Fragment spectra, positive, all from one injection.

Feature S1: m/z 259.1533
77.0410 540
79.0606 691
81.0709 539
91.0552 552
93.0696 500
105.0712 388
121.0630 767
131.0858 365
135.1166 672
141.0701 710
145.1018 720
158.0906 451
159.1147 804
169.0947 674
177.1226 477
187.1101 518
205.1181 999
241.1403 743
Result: Best ion formula, uncertain: C13H23O5+. Another ion of the same compound would help confirm this. Some main peaks are unassigned, so the spectrum may be mixed. It comes off at 14.6 min.

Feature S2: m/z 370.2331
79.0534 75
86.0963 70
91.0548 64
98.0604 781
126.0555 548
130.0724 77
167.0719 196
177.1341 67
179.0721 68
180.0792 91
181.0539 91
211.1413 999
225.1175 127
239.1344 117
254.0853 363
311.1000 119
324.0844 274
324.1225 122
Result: Best ion formula, uncertain: C18H32N3O5+. This scan alone may not settle the call. It comes off at 14.6 min.

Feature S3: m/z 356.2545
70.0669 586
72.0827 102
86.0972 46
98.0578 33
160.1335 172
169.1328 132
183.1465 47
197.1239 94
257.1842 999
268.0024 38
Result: Best ion formula, uncertain: C18H34N3O4+. This scan alone may not settle the call. It comes off at 14.6 min.

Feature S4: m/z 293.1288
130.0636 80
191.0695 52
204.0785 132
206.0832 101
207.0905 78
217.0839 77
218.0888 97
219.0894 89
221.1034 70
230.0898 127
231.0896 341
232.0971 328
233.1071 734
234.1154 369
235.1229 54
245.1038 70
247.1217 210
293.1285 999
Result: Best ion formula, uncertain: C18H17N2O2+. This scan alone may not settle the call. It comes off at 14.6 min.

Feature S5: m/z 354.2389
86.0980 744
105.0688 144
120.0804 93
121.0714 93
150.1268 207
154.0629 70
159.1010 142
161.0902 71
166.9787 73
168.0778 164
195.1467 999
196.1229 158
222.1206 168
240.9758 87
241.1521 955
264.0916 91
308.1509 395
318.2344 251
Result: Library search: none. Formula: undetermined. It comes off at 14.6 min.

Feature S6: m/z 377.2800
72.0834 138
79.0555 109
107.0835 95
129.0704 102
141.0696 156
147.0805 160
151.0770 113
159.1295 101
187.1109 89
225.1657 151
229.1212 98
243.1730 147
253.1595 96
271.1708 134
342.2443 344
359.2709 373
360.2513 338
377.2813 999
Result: Best ion formula, uncertain: C22H37N2O3+. Another ion of the same compound would help confirm this. It comes off at 14.6 min.

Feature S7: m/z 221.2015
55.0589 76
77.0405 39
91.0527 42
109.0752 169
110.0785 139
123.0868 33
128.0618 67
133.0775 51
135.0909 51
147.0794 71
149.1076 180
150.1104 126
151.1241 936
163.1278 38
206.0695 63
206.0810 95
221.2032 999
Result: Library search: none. Candidate ion formulas, none certain: C14H25N2+ 0.47. By mass alone: 151.1241 C9H15N2+, 149.1076 C9H13N2+. It comes off at 14.6 min.

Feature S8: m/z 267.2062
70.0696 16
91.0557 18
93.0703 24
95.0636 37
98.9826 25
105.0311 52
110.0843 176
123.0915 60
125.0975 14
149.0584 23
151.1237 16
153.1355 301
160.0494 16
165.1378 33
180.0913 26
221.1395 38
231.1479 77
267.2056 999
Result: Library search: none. Formula: undetermined. By mass alone: 151.1237 C9H15N2+, 123.0915 C7H11N2+, 93.0703 C7H9+. It comes off at 14.6 min.

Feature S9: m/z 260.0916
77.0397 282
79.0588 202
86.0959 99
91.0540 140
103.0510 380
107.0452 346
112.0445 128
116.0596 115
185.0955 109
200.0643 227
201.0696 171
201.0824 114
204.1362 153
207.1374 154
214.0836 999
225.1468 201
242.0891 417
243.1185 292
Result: Best ion formula, uncertain: C14H14NO4+. Some main peaks are unassigned, so the spectrum may be mixed. It comes off at 14.6 min.

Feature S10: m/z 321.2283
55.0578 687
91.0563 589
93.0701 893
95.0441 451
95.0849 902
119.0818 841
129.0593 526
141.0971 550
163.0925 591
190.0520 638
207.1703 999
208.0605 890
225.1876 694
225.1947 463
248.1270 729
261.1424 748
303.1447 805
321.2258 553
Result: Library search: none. Formula: undetermined. By mass alone: 93.0701 C7H9+. It comes off at 14.6 min.

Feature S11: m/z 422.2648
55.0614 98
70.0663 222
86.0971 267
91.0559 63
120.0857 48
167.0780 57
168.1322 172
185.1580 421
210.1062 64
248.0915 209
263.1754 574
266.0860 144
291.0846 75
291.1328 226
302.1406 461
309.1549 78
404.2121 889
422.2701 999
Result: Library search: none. Formula: undetermined. By mass alone: 86.0971 C5H12N+, 70.0663 C4H8N+. It comes off at 14.6 min.

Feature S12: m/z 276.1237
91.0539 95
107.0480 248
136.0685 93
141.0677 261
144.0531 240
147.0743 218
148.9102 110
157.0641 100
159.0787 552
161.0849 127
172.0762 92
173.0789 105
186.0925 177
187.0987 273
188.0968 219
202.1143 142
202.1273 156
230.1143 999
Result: Best ion formula, uncertain: C15H18NO4+. Some main peaks are unassigned, so the spectrum may be mixed. It comes off at 14.7 min.

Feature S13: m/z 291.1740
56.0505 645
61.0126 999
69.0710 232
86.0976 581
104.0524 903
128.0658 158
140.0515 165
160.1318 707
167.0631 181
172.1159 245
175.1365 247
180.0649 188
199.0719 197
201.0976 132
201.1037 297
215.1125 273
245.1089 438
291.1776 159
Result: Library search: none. Formula: undetermined. By mass alone: 86.0976 C5H12N+, 69.0710 C5H9+, 56.0505 C3H6N+. It comes off at 14.7 min.

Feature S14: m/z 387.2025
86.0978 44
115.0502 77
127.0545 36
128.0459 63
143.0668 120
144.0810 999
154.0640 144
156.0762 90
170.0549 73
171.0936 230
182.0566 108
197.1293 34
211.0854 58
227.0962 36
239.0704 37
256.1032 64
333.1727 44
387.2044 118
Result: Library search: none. Formula: undetermined. By mass alone: 144.0810 C10H10N+, 115.0502 C4H7N2O2+. It comes off at 14.7 min.

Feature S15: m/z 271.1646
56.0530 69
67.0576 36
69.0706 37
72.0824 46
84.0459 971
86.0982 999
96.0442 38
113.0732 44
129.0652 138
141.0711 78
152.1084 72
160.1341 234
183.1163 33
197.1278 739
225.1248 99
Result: Likely formula C13H22N2O4 ([M+H]+, ion C13H23N2O4+). Some main peaks are unassigned, so the spectrum may be mixed. It comes off at 14.7 min.

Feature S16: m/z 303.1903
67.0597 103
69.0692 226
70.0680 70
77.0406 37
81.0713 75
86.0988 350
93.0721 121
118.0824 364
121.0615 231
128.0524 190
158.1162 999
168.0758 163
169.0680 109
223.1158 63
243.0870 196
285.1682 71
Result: Best ion formula, uncertain: C14H27N2O5+. This scan alone may not settle the call. It comes off at 14.7 min.

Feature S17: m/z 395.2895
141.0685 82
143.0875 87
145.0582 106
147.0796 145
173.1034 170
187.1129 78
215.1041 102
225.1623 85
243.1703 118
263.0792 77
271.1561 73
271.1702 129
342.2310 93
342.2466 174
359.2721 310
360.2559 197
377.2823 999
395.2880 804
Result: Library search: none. Candidate ion formulas, none certain: C22H39N2O4+ 0.90. The first would be C22H38N2O4 as [M+H]+. Under C22H39N2O4+: fragments: 377.2823 C22H37N2O3+, 360.2559 C22H34NO3+, 359.2721 C22H35N2O2+, 243.1703 C12H23N2O3+, 215.1041 C9H15N2O4+, 187.1129 C13H15O+. It comes off at 14.7 min.

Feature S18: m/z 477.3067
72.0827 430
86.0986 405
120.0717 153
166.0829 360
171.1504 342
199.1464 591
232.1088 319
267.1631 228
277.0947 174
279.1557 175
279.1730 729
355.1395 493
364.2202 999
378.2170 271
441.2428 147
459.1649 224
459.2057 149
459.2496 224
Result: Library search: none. Formula: undetermined. By mass alone: 171.1504 C9H19N2O+. It comes off at 14.7 min.

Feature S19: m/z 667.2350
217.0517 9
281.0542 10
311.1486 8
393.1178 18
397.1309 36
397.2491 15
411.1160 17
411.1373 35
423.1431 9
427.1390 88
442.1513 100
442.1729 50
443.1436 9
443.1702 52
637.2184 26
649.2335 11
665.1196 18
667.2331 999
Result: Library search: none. Candidate ion formulas, none certain: C30H39N2O15+ 0.13. It comes off at 14.7 min.

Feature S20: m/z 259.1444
91.0524 148
103.0549 93 C8H7+
105.0309 84
115.0523 91
118.0636 88
121.0747 71
128.0598 85
129.0690 116
135.0919 71 C8H11N2+
144.0791 82
170.0627 75
172.0737 76
187.1215 121
200.0718 999 C12H10NO2+ (loss of C3H9N)
215.1069 60 C14H15O2+ (loss of CH4N2)
242.1223 200
244.1262 197
259.1433 426 C15H19N2O2+ (precursor)
Result: Best ion formula, uncertain: C15H19N2O2+. This scan alone may not settle the call. It comes off at 14.7 min.

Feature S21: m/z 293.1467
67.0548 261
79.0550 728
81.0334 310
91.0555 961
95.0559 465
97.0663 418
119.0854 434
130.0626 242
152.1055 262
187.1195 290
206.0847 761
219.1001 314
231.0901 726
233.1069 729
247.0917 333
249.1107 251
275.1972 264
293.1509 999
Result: The ion is C13H22N2NaO4+. Another ion of the same compound would help confirm this. It comes off at 14.7 min.

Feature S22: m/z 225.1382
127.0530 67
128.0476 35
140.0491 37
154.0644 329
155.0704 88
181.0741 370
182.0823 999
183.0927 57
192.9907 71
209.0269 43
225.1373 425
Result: Best ion formula, uncertain: C15H17N2+. The call may need more than this one scan. It comes off at 14.7 min.

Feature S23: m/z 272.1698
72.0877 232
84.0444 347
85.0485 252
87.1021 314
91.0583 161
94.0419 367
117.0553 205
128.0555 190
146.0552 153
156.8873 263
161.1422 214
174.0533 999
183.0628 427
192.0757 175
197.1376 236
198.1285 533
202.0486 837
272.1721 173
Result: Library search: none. Formula: undetermined. Neutral losses: C2H5NO2 to 197.1376. By mass alone: 84.0444 C4H6NO+. It comes off at 14.7 min.

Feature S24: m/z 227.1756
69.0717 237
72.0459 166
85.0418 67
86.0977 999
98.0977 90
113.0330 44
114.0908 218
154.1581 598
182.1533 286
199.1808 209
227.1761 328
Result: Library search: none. Formula: undetermined. Neutral losses: CO to 199.1808. By mass alone: 98.0977 C6H12N+, 86.0977 C5H12N+. It comes off at 14.7 min.

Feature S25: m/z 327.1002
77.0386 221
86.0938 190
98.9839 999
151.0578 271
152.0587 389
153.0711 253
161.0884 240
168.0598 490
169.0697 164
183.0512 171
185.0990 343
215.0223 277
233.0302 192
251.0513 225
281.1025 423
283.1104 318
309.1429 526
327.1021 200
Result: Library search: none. Formula: undetermined. Neutral losses: CO2 to 283.1104. By mass alone: 77.0386 C6H5+. It comes off at 14.7 min.

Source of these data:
Source given for the study: vinegar
Mass spectrometer: Agilent 5977B,  TripleTOF5600
Material: commercial vinegar
Dataset: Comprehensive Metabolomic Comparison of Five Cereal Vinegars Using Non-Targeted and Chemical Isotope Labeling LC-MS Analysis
